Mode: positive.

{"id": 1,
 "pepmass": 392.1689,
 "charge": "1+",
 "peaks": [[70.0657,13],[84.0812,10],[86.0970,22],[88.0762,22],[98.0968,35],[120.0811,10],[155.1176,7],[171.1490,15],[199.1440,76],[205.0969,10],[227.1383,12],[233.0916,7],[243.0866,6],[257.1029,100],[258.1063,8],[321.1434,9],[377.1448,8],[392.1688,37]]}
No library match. No formula scored well. By mass alone: 120.0811 C8H10N+, 98.0968 C6H12N+, 88.0762 C4H10NO+, 86.0970 C5H12N+, 84.0812 C5H10N+, 70.0657 C4H8N+. RT 168 s.

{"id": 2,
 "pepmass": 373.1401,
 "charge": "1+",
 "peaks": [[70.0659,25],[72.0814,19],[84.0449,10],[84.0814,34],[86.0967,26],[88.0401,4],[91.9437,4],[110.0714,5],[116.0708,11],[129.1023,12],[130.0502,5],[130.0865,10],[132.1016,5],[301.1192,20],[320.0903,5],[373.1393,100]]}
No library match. Ranked ion formulas (unconfirmed): C19H21N2O6+ 0.20. By mass alone: 130.0865 C6H12NO2+, 130.0502 C5H8NO3+, 129.1023 C6H13N2O+, 116.0708 C5H10NO2+, 110.0714 C5H8N3+, 88.0401 C3H6NO2+, 86.0967 C5H12N+, 84.0814 C5H10N+, 84.0449 C4H6NO+, 72.0814 C4H10N+, 70.0659 C4H8N+. RT 126 s.

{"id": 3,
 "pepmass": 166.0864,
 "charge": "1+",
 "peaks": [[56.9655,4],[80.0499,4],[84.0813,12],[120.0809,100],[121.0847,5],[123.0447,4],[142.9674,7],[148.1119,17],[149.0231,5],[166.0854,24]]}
[M+H]+ of C9H11NO2; best candidate, uncertain: Phenylalanine, NC(Cc1ccccc1)C(=O)O. RT 60 s.
Annotated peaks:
- 166.0854 C9H12NO2+ precursor
- 120.0809 C8H10N+
- 84.0813 C5H10N+
Possible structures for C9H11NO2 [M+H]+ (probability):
- 0.64 Phenylalanine, NC(Cc1ccccc1)C(=O)O
- 0.36 other

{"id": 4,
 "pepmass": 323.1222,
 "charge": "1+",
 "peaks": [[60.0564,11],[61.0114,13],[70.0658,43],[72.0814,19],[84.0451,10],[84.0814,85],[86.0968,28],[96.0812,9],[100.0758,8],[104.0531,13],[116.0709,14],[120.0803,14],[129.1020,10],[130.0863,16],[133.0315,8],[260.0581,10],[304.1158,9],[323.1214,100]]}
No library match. No formula scored well. By mass alone: 130.0863 C6H12NO2+, 120.0803 C8H10N+, 116.0709 C5H10NO2+, 100.0758 C5H10NO+, 96.0812 C6H10N+, 86.0968 C5H12N+, 84.0814 C5H10N+, 84.0451 C4H6NO+, 72.0814 C4H10N+, 70.0658 C4H8N+. RT 44 s.

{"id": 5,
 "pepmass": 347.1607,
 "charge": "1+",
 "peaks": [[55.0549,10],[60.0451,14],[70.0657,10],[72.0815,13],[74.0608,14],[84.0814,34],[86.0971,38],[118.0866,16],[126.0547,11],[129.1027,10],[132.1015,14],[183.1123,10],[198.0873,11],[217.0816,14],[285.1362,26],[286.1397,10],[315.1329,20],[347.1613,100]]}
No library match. No formula scored well. By mass alone: 129.1027 C6H13N2O+, 118.0866 C5H12NO2+, 86.0971 C5H12N+, 84.0814 C5H10N+, 74.0608 C3H8NO+, 72.0815 C4H10N+, 70.0657 C4H8N+, 60.0451 C2H6NO+, 55.0549 C4H7+. RT 45 s.

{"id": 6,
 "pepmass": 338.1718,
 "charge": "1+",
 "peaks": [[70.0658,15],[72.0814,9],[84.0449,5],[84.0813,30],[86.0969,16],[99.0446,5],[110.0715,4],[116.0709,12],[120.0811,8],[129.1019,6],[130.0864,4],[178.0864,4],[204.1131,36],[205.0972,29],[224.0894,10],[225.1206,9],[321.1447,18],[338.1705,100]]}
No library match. Ranked ion formulas (unconfirmed): C14H21FN7O2+ 0.69; C16H24N3O5+ 0.31. The first would be C14H20FN7O2 as [M+H]+. Assuming C14H21FN7O2+: main product ions: 224.0894 C7H10N7O2+, 205.0972 C11H13N2O2+, 204.1131 C11H14N3O+, 178.0864 C10H12NO2+, 130.0864 C6H12NO2+, 129.1019 C6H13N2O+, 120.0811 C8H10N+, 116.0709 C5H10NO2+, 110.0715 C5H8N3+, 99.0446 C5H7O2+, 86.0969 C5H12N+, 84.0813 C5H10N+, 84.0449 C4H6NO+, 72.0814 C4H10N+, 70.0658 C4H8N+. RT 155 s.

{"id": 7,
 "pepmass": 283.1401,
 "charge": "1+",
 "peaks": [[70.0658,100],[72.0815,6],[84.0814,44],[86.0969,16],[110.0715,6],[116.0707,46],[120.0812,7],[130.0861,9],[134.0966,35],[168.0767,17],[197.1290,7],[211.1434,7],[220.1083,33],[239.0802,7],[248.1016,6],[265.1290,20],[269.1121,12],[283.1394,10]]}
Tentative composition C12H19N4O4+. RT 147 s.
Annotated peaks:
- 283.1394 C12H19N4O4+ precursor
- 265.1290 C12H17N4O3+
- 220.1083 C11H14N3O2+
- 197.1290 C10H17N2O2+
- 168.0767 C7H10N3O2+
- 134.0966 C9H12N+
- 130.0861 C6H12NO2+
- 120.0812 C8H10N+
- 116.0707 C5H10NO2+
- 110.0715 C5H8N3+
- 86.0969 C5H12N+
- 84.0814 C5H10N+
- 72.0815 C4H10N+
- 70.0658 C4H8N+

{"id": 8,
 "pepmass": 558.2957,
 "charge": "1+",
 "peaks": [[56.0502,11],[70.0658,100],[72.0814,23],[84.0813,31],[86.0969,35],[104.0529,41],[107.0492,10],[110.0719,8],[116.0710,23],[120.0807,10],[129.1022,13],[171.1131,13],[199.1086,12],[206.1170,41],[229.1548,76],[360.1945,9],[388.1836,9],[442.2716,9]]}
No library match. Ranked ion formulas (unconfirmed): C33H40N3O5+ 0.22. By mass alone: 171.1131 C8H15N2O2+, 120.0807 C8H10N+, 116.0710 C5H10NO2+, 107.0492 C7H7O+, 86.0969 C5H12N+, 84.0813 C5H10N+, 72.0814 C4H10N+, 70.0658 C4H8N+, 56.0502 C3H6N+. RT 176 s.

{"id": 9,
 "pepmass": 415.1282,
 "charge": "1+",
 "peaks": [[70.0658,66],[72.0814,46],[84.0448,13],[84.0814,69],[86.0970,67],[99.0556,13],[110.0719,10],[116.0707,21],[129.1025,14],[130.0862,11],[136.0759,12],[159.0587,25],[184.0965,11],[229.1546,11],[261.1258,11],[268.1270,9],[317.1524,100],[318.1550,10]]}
[M+H]+ of C14H27N2O8PS, probably CCC(=O)SCCNC(=O)CCNC(=O)C(O)C(C)(C)COP(=O)(O)O. Class: Carboxylic acids and derivatives. This scan alone may not settle the call. RT 141 s.
Annotated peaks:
- 317.1524 C14H25N2O4S+ (piece *CC(C)(C)C(O)C(=O)NCCC(=O)NCCSC(=O)CC)
- 261.1258 C12H22O4P+
- 229.1546 C11H21N2O3+
- 184.0965 C9H14NO3+
- 159.0587 C6H11N2OS+
- 136.0759 C8H10NO+
- 130.0862 C6H12NO2+
- 129.1025 C6H13N2O+
- 116.0707 C5H10NO2+
- 99.0556 C4H7N2O+
- 86.0970 C5H12N+
- 84.0814 C5H10N+
- 84.0448 C4H6NO+
- 72.0814 C4H10N+
- 70.0658 C4H8N+
Possible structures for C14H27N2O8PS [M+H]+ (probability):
- 0.70 CCC(=O)SCCNC(=O)CCNC(=O)C(O)C(C)(C)COP(=O)(O)O
- 0.30 other

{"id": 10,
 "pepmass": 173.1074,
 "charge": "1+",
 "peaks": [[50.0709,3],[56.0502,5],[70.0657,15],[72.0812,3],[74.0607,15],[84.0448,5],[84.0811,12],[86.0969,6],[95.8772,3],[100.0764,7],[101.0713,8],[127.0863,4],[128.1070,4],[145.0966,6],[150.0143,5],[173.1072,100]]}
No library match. No formula scored well. By mass alone: 70.0657 C4H8N+, 56.0502 C3H6N+. RT 57 s.

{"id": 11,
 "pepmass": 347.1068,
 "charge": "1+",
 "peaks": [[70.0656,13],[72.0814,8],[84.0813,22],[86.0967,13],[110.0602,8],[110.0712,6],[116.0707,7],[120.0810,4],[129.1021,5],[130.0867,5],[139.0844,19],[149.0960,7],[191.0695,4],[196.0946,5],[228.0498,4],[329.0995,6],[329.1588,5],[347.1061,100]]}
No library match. Ranked ion formulas (unconfirmed): C11H20N2NaO9+ 0.23; C12H24N2NaO4S2+ 0.11. By mass alone: 130.0867 C6H12NO2+, 120.0810 C8H10N+, 116.0707 C5H10NO2+, 110.0712 C5H8N3+, 110.0602 C6H8NO+, 86.0967 C5H12N+, 84.0813 C5H10N+, 72.0814 C4H10N+, 70.0656 C4H8N+. RT 179 s.

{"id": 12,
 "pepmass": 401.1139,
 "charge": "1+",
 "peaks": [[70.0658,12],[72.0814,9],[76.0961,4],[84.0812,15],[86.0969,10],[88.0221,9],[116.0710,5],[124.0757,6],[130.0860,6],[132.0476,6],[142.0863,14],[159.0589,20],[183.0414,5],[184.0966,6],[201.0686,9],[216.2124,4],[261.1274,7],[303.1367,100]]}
[M+H]+ of C13H25N2O8PS; best candidate, uncertain: S-acetylphosphopantotheine, CC(=O)SCCNC(=O)CCNC(=O)C(O)C(C)(C)COP(=O)(O)O. Class: Carboxylic acids and derivatives. RT 65 s.
Annotated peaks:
- 303.1367 C13H23N2O4S+
- 261.1274 C11H21N2O3S+
- 184.0966 C9H14NO3+
- 183.0414 C5H12O5P+
- 159.0589 C6H11N2OS+
- 142.0863 C7H12NO2+
- 132.0476 C5H10NOS+
- 130.0860 C6H12NO2+
- 124.0757 C7H10NO+
- 116.0710 C5H10NO2+
- 88.0221 C3H6NS+
- 86.0969 C5H12N+
- 84.0812 C5H10N+
- 72.0814 C4H10N+
- 70.0658 C4H8N+
Possible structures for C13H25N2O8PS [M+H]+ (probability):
- 0.66 S-acetylphosphopantotheine, CC(=O)SCCNC(=O)CCNC(=O)C(O)C(C)(C)COP(=O)(O)O
- 0.34 other

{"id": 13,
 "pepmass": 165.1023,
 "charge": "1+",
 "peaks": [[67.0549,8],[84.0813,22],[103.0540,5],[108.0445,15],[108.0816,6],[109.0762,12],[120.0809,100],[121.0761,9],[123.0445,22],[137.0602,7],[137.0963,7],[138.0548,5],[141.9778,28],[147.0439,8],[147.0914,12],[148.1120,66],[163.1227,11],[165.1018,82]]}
Tentative composition C9H13N2O+. RT 45 s.
Annotated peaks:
- 165.1018 C9H13N2O+ precursor
- 147.0914 C9H11N2+
- 121.0761 C7H9N2+
- 120.0809 C8H10N+
- 109.0762 C6H9N2+
- 108.0816 C7H10N+
- 108.0445 C6H6NO+
- 103.0540 C8H7+
- 84.0813 C5H10N+
- 67.0549 C5H7+
Possible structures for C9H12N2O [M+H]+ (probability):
- 0.24 NC(=O)C(N)Cc1ccccc1
- 0.76 other

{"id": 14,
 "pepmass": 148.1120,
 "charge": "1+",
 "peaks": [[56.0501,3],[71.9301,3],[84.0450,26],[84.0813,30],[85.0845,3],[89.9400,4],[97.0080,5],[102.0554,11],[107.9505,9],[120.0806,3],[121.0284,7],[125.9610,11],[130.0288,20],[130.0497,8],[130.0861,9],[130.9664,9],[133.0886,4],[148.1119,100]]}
Tentative composition C10H14N+. May be an in-source fragment. RT 63 s.

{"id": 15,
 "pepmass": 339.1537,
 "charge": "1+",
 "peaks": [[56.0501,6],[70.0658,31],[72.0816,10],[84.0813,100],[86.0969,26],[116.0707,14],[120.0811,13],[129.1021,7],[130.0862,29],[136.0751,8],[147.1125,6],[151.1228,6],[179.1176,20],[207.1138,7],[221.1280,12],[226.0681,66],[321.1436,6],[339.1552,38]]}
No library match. No formula scored well. By mass alone: 151.1228 C9H15N2+, 147.1125 C6H15N2O2+, 130.0862 C6H12NO2+, 120.0811 C8H10N+, 116.0707 C5H10NO2+, 86.0969 C5H12N+, 84.0813 C5H10N+, 72.0816 C4H10N+, 70.0658 C4H8N+, 56.0501 C3H6N+. RT 138 s.

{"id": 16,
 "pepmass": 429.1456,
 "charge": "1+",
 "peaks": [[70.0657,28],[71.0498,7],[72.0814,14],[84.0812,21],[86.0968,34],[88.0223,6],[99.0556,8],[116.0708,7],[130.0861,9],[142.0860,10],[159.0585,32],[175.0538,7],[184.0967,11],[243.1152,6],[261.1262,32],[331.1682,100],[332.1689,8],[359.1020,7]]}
Tentative composition C15H30N2O8PS+. RT 171 s.
Annotated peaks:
- 331.1682 C15H27N2O4S+
- 243.1152 C12H20O3P+
- 184.0967 C9H14NO3+
- 159.0585 C6H11N2OS+
- 142.0860 C7H12NO2+
- 130.0861 C6H12NO2+
- 116.0708 C5H10NO2+
- 99.0556 C4H7N2O+
- 88.0223 C3H6NS+
- 86.0968 C5H12N+
- 84.0812 C5H10N+
- 72.0814 C4H10N+
- 71.0498 C4H7O+
- 70.0657 C4H8N+
Possible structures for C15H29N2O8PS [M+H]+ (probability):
- 0.23 butanoyl-4'-phosphopantetheine, CCCC(=O)SCCNC(=O)CCNC(=O)C(O)C(C)(C)COP(=O)(O)O
- 0.77 other

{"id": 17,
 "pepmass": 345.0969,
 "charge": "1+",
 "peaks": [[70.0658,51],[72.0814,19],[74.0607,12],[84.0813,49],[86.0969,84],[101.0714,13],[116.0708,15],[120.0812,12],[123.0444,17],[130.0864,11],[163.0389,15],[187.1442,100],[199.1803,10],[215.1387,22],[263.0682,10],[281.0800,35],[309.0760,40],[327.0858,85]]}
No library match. No formula scored well. Neutral losses: 2 H2O to 309.0760. By mass alone: 130.0864 C6H12NO2+, 123.0444 C7H7O2+, 120.0812 C8H10N+, 116.0708 C5H10NO2+, 101.0714 C4H9N2O+, 86.0969 C5H12N+, 84.0813 C5H10N+, 74.0607 C3H8NO+, 72.0814 C4H10N+, 70.0658 C4H8N+. RT 161 s.

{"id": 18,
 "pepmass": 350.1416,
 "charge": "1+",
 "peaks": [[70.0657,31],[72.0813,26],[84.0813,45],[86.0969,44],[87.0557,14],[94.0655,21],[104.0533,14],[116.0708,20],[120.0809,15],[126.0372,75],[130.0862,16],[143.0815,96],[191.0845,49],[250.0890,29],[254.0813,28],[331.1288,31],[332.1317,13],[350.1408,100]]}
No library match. No formula scored well. By mass alone: 143.0815 C6H11N2O2+, 120.0809 C8H10N+, 116.0708 C5H10NO2+, 94.0655 C6H8N+, 87.0557 C3H7N2O+, 86.0969 C5H12N+, 84.0813 C5H10N+, 72.0813 C4H10N+, 70.0657 C4H8N+. RT 139 s.

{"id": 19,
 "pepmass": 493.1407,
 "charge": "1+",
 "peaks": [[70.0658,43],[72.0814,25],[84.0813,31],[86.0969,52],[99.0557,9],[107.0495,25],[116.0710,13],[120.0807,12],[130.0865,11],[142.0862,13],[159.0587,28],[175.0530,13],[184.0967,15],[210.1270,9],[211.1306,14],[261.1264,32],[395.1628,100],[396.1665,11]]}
Likely formula C19H29N2O9PS ([M+H]+, ion C19H30N2O9PS+). Class: Carboxylic acids and derivatives. This scan alone may not settle the call. RT 169 s.
Annotated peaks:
- 395.1628 C19H27N2O5S+
- 184.0967 C9H14NO3+
- 159.0587 C6H11N2OS+
- 142.0862 C7H12NO2+
- 130.0865 C6H12NO2+
- 120.0807 C8H10N+
- 116.0710 C5H10NO2+
- 107.0495 C7H7O+
- 99.0557 C4H7N2O+
- 86.0969 C5H12N+
- 84.0813 C5H10N+
- 72.0814 C4H10N+
- 70.0658 C4H8N+
Possible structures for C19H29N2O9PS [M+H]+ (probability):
- 0.15 CC(C)(COP(=O)(O)O)C(O)C(=O)NCCC(=O)NCCSC(=O)Cc1ccc(O)cc1 (in silico)
- 0.85 other

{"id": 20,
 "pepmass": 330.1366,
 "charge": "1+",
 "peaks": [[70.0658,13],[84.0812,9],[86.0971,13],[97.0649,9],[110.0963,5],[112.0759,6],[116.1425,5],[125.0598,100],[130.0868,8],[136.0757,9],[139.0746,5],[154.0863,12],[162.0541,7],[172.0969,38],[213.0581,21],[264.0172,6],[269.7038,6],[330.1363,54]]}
Tentative composition C15H24NO5S+. RT 97 s.
Annotated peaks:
- 330.1363 C15H24NO5S+ precursor
- 213.0581 C10H13O3S+
- 172.0969 C8H14NO3+
- 154.0863 C8H12NO2+
- 139.0746 C8H11O2+
- 136.0757 C8H10NO+
- 130.0868 C6H12NO2+
- 125.0598 C7H9O2+
- 112.0759 C6H10NO+
- 110.0963 C7H12N+
- 97.0649 C6H9O+
- 86.0971 C5H12N+
- 84.0812 C5H10N+
- 70.0658 C4H8N+

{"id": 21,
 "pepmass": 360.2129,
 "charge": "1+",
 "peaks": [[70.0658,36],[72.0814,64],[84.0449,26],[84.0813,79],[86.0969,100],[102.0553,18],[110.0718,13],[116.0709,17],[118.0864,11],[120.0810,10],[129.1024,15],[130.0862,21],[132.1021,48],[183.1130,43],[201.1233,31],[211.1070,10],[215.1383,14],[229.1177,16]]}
[M+H]+ of C16H29N3O6; a weak lead is Glu-Val-Ile, CCC(C)C(NC(=O)C(NC(=O)C(N)CCC(=O)O)C(C)C)C(=O)O or something close to it. RT 125 s.
Annotated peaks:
- 229.1177 C10H17N2O4+
- 201.1233 C9H17N2O3+
- 183.1130 C9H15N2O2+
- 132.1021 C6H14NO2+
- 130.0862 C6H12NO2+
- 129.1024 C6H13N2O+
- 120.0810 C8H10N+
- 118.0864 C5H12NO2+
- 116.0709 C5H10NO2+
- 110.0718 C5H8N3+
- 102.0553 C4H8NO2+
- 86.0969 C5H12N+
- 84.0813 C5H10N+
- 84.0449 C4H6NO+
- 72.0814 C4H10N+
- 70.0658 C4H8N+
Possible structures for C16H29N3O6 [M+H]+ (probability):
- 0.25 Glu-Val-Ile, CCC(C)C(NC(=O)C(NC(=O)C(N)CCC(=O)O)C(C)C)C(=O)O
- 0.13 Glu-Val-Leu, CC(C)CC(NC(=O)C(NC(=O)C(N)CCC(=O)O)C(C)C)C(=O)O
- 0.62 other

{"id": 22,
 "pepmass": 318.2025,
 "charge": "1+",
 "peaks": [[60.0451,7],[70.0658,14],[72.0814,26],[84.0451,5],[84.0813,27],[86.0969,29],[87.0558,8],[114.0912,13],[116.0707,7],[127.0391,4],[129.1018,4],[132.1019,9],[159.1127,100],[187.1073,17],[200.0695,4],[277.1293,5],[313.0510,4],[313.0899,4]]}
[M+H]+ of C14H27N3O5; a weak lead is Ser-Val-Leu, CC(C)CC(NC(=O)C(NC(=O)C(N)CO)C(C)C)C(=O)O or something close to it. Class: Carboxylic acids and derivatives. RT 121 s.
Annotated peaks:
- 187.1073 C8H15N2O3+
- 159.1127 C7H15N2O2+
- 132.1019 C6H14NO2+
- 129.1018 C6H13N2O+
- 127.0391 C6H7O3+
- 116.0707 C5H10NO2+
- 114.0912 C6H12NO+
- 87.0558 C3H7N2O+
- 86.0969 C5H12N+
- 84.0813 C5H10N+
- 84.0451 C4H6NO+
- 72.0814 C4H10N+
- 70.0658 C4H8N+
- 60.0451 C2H6NO+
Possible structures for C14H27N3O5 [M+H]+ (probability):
- 0.20 Ser-Val-Ile, CCC(C)C(NC(=O)C(NC(=O)C(N)CO)C(C)C)C(=O)O
- 0.15 Ser-Val-Leu, CC(C)CC(NC(=O)C(NC(=O)C(N)CO)C(C)C)C(=O)O
- 0.07 Ser-Leu-Val, CC(C)CC(NC(=O)C(N)CO)C(=O)NC(C(=O)O)C(C)C
- 0.58 other

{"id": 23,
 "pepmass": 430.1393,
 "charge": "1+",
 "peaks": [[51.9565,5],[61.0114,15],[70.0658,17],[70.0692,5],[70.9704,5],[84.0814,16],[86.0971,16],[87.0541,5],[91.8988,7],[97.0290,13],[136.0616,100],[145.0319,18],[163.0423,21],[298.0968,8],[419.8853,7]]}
Likely formula C16H23N5O7S ([M+H]+, ion C16H24N5O7S+). Class: 5'-deoxyribonucleosides. RT 73 s.
Annotated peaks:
- 298.0968 C11H16N5O3S+
- 163.0423 C6H11O3S+
- 145.0319 C6H9O2S+
- 97.0290 C5H5O2+
- 86.0971 C5H12N+
- 84.0814 C5H10N+
- 70.0658 C4H8N+
- 61.0114 C2H5S+
Possible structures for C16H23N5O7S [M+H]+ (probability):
- 0.20 CSCC1OC(n2cnc3c(NC4OC(CO)C(O)C4O)ncnc32)C(O)C1O (in silico)
- 0.80 other

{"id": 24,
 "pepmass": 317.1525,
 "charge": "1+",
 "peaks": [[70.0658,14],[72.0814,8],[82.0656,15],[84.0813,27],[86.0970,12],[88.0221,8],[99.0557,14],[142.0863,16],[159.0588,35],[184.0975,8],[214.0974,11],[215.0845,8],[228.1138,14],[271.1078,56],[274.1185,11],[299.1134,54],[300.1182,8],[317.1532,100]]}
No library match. No formula scored well. By mass alone: 142.0863 C7H12NO2+, 99.0557 C4H7N2O+, 86.0970 C5H12N+, 84.0813 C5H10N+, 82.0656 C5H8N+, 72.0814 C4H10N+, 70.0658 C4H8N+. RT 177 s.

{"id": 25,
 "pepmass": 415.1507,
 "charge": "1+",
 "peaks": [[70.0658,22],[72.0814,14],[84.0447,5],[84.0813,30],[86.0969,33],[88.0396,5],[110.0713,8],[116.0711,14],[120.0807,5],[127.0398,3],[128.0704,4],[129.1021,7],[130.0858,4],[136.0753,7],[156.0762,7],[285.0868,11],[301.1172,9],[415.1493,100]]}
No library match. Ranked ion formulas (unconfirmed): C22H19N6O3+ 0.16. By mass alone: 127.0398 C6H7O3+, 120.0807 C8H10N+, 116.0711 C5H10NO2+, 110.0713 C5H8N3+, 88.0396 C3H6NO2+, 86.0969 C5H12N+, 84.0813 C5H10N+, 84.0447 C4H6NO+, 72.0814 C4H10N+, 70.0658 C4H8N+. RT 160 s.

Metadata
Source: Rattus norvegicus
Acquired on: Q Exactive
Run details: treatment: prebiotic diet (GOS and polydextrose); time: time point 1; method: C18 reverse phase, positive mode, Q Exactive; latitude and longitude as deposited: 42.06 N, 87.67 W; extract: methanol-water methanol-water (1:1); material: feces; strain: Sprague Dawley
Project: ONR Primary - Stool and Plasma
